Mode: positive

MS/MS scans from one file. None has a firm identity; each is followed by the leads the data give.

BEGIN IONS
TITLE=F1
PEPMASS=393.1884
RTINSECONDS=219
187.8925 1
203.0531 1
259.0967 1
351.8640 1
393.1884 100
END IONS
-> The ion is C19H30NaO7+. Another ion of the same compound would help confirm this.

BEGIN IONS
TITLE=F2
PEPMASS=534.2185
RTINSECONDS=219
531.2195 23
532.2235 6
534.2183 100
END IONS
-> The ion is C23H36NO13+. A better scan would help confirm this.

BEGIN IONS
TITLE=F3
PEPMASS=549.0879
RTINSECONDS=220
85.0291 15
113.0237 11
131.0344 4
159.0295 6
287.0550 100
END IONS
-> By mass alone: 159.0295 C6H7O5+, 113.0237 C5H5O3+, 85.0291 C4H5O2+. No confident formula. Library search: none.
